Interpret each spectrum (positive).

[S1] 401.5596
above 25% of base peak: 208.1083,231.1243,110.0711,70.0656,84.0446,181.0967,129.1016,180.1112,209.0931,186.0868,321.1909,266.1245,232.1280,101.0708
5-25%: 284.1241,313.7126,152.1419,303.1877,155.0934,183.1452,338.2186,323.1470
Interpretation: Low-mass fragments fit 101.0708 C4H9N2O+, 84.0446 C4H6NO+, 70.0656 C4H8N+. Eluted at 2.8 min.

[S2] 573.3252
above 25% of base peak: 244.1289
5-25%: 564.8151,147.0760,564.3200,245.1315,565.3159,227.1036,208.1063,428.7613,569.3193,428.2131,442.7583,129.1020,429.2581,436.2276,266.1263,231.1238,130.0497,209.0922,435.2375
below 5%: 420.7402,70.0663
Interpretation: Low-mass fragments fit 147.0760 C5H11N2O3+, 130.0497 C5H8NO3+. Eluted at 2.8 min.

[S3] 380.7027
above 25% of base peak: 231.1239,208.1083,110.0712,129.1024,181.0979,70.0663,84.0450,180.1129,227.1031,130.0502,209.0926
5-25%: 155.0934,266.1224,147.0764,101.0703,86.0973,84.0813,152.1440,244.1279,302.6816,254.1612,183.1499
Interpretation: Low-mass fragments fit 152.1440 C10H18N+, 147.0764 C5H11N2O3+, 130.0502 C5H8NO3+, 129.1024 C6H13N2O+, 101.0703 C4H9N2O+, 86.0973 C5H12N+, 84.0813 C5H10N+, 84.0450 C4H6NO+. Eluted at 2.8 min.

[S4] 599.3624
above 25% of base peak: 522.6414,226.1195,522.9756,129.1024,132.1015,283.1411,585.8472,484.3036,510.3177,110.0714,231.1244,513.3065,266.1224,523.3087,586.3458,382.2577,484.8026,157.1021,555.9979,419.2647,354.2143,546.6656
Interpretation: Low-mass fragments fit 129.1024 C6H13N2O+. Eluted at 3.4 min.

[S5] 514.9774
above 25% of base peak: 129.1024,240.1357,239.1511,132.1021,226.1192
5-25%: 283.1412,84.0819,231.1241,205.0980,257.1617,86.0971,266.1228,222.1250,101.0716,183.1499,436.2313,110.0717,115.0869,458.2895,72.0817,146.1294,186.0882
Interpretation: Low-mass fragments fit 146.1294 C6H16N3O+, 132.1021 C6H14NO2+, 129.1024 C6H13N2O+, 115.0869 C5H11N2O+, 101.0716 C4H9N2O+, 86.0971 C5H12N+. Eluted at 3.4 min.

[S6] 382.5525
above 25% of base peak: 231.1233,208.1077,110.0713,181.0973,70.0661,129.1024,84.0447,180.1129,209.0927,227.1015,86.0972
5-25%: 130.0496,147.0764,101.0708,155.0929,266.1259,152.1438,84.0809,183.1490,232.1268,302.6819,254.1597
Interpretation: Low-mass fragments fit 152.1438 C10H18N+, 147.0764 C5H11N2O3+, 130.0496 C5H8NO3+, 129.1024 C6H13N2O+, 101.0708 C4H9N2O+, 86.0972 C5H12N+, 84.0809 C5H10N+, 84.0447 C4H6NO+. Eluted at 2.8 min.

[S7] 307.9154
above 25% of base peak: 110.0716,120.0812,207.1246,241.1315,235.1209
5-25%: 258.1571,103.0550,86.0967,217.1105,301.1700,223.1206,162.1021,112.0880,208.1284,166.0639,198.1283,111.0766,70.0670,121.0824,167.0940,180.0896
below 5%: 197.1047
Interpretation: Low-mass fragments fit 103.0550 C8H7+, 86.0967 C5H12N+. Eluted at 3.3 min.

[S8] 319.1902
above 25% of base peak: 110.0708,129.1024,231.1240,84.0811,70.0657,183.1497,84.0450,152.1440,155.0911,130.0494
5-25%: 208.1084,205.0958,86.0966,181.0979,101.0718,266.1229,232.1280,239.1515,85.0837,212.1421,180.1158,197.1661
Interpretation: Low-mass fragments fit 152.1440 C10H18N+, 129.1024 C6H13N2O+, 110.0708 C5H8N3+, 101.0718 C4H9N2O+, 86.0966 C5H12N+, 84.0811 C5H10N+, 84.0450 C4H6NO+, 70.0657 C4H8N+. Eluted at 1.1 min.

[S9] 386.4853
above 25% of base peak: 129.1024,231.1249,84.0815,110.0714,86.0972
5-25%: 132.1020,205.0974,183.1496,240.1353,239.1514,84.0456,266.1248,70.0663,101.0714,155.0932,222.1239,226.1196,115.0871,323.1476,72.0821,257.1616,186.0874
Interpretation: Low-mass fragments fit 132.1020 C6H14NO2+, 129.1024 C6H13N2O+, 115.0871 C5H11N2O+, 101.0714 C4H9N2O+, 86.0972 C5H12N+, 84.0815 C5H10N+. Eluted at 3.4 min.

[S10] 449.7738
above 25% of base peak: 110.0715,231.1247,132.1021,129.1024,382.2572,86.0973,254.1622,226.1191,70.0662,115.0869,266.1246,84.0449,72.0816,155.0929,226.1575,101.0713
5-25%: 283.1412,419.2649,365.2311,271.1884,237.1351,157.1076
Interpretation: Low-mass fragments fit 157.1076 C6H13N4O+, 132.1021 C6H14NO2+, 129.1024 C6H13N2O+, 115.0869 C5H11N2O+, 101.0713 C4H9N2O+, 86.0973 C5H12N+, 84.0449 C4H6NO+, 72.0816 C4H10N+. Eluted at 3.4 min.

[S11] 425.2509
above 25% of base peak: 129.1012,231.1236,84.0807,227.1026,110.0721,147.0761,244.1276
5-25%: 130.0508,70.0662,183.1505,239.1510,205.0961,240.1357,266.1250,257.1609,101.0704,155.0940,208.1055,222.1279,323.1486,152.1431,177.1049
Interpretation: Low-mass fragments fit 152.1431 C10H18N+, 147.0761 C5H11N2O3+, 101.0704 C4H9N2O+, 84.0807 C5H10N+. Tentative formulas, best first: C19H33N6O5+ (score 0.26, explains 85%). Eluted at 1.1 min.

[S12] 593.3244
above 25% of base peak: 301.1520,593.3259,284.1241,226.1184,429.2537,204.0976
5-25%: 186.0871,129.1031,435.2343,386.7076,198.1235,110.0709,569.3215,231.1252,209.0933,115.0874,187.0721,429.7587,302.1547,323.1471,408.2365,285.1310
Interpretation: Low-mass fragments fit 115.0874 C5H11N2O+, 110.0709 C5H8N3+. Eluted at 3.4 min.

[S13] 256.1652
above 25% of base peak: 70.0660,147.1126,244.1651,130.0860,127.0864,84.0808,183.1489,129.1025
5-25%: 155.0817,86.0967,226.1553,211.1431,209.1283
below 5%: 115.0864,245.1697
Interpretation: Best ion formula, uncertain: C12H22N3O3+. This spectrum alone may not be enough to confirm it. (p = 0.60). Eluted at 0.8 min.
Peaks: 70.0660 C4H8N+; 84.0808 C5H10N+; 86.0967 C5H12N+; 115.0864 C5H11N2O+; 127.0864 C6H11N2O+; 129.1025 C6H13N2O+; 130.0860 C6H12NO2+; 147.1126 C6H15N2O2+; 155.0817 C7H11N2O2+; 183.1489 C10H19N2O+; 209.1283 C11H17N2O2+; 211.1431 C11H19N2O2+; 226.1553 C11H20N3O2+

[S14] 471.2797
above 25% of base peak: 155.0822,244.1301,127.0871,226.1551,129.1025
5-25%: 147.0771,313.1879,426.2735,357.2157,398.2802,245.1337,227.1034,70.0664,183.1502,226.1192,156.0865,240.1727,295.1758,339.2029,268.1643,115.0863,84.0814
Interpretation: Best ion formula, uncertain: C22H39N4O7+. This spectrum alone may not be enough to confirm it. (p = 0.54). Eluted at 3.5 min.
Peaks: 84.0814 C5H10N+; 115.0863 C5H11N2O+; 127.0871 C6H11N2O+; 129.1025 C6H13N2O+; 147.0771 C5H11N2O3+; 155.0822 C7H11N2O2+; 226.1192 C10H16N3O3+; 226.1551 C11H20N3O2+; 227.1034 C10H15N2O4+; 268.1643 C13H22N3O3+; 339.2029 C16H27N4O4+; 357.2157 C21H29N2O3+

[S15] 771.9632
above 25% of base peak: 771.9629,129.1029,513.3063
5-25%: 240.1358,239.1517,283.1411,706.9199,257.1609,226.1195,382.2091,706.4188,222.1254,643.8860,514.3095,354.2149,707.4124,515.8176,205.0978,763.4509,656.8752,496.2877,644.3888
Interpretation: Low-mass fragments fit 129.1029 C6H13N2O+. Eluted at 3.5 min.

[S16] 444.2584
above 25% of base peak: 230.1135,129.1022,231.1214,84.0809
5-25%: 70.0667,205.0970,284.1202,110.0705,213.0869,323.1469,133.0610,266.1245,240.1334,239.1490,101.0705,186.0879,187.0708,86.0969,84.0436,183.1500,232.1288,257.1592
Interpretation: Low-mass fragments fit 110.0705 C5H8N3+, 101.0705 C4H9N2O+, 86.0969 C5H12N+, 84.0809 C5H10N+, 84.0436 C4H6NO+. Eluted at 1.2 min.

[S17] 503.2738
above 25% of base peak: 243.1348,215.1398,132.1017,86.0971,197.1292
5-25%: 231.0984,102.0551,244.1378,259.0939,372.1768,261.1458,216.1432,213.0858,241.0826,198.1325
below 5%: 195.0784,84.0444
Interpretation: Tentatively CC(C)CC(N)C(=O)NC(CCC(=O)O)C(=O)NC(CCC(=O)O)C(=O)NC(CC(C)C)C(=O)O or a related isomer (C22H38N4O9, [M+H]+). Class: Polypeptides. (p = 0.52). Eluted at 3.5 min.
Candidates for C22H38N4O9 [M+H]+, with the chance of each: CC(C)CC(N)C(=O)NC(CCC(=O)O)C(=O)NC(CCC(=O)O)C(=O)NC(CC(C)C)C(=O)O 0.34; other 0.66
Peaks: 84.0444 C4H6NO+; 86.0971 C5H12N+; 102.0551 C4H8NO2+; 132.1017 C6H14NO2+; 197.1292 C10H17N2O2+; 213.0858 C9H13N2O4+; 215.1398 C10H19N2O3+; 231.0984 C9H15N2O5+; 241.0826 C10H13N2O5+; 243.1348 C11H19N2O4+; 259.0939 C13H13N3O3+•; 261.1458 C11H21N2O5+; 372.1768 C16H26N3O7+

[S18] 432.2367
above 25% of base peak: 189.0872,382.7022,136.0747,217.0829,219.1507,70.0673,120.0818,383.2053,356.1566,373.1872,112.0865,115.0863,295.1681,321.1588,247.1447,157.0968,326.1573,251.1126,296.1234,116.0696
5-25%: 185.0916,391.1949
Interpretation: Low-mass fragments fit 116.0696 C5H10NO2+, 115.0863 C5H11N2O+, 112.0865 C5H10N3+. Eluted at 3.4 min.

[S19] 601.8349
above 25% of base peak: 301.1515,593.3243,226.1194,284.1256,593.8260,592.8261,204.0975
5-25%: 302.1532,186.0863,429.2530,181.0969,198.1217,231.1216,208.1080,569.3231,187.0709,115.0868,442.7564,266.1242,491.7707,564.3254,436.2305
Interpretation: Low-mass fragments fit 115.0868 C5H11N2O+. Eluted at 2.8 min.

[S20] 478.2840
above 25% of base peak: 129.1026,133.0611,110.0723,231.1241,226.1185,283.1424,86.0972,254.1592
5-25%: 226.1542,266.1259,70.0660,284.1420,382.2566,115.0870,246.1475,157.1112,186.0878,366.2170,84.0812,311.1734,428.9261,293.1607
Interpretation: Low-mass fragments fit 129.1026 C6H13N2O+, 115.0870 C5H11N2O+, 86.0972 C5H12N+, 84.0812 C5H10N+, 70.0660 C4H8N+. Eluted at 3.3 min.

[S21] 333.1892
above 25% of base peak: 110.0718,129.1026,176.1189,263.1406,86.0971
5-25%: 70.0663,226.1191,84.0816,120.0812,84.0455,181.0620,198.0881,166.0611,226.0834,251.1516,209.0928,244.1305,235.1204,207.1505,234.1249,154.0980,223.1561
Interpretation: Low-mass fragments fit 129.1026 C6H13N2O+, 120.0812 C8H10N+, 86.0971 C5H12N+, 84.0816 C5H10N+. Eluted at 3.5 min.

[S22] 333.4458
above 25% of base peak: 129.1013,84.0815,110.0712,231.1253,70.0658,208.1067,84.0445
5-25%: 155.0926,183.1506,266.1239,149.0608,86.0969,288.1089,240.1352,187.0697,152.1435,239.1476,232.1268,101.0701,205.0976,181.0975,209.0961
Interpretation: Low-mass fragments fit 101.0701 C4H9N2O+, 86.0969 C5H12N+, 84.0815 C5H10N+, 84.0445 C4H6NO+, 70.0658 C4H8N+. Eluted at 1.3 min.

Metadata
Source given for the study: food fermentation metagenome
Mass spectrometer: maXis
Preparation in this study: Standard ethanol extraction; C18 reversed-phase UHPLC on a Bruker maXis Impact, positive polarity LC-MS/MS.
Extract: ethanol
Food category: Cheese_buffalo_curd
Method: C18 RP-UHPLC, positive, maXis Impact
Material: sarro di bufala cheese
Project: GFOP - Food - Plate7 cheese
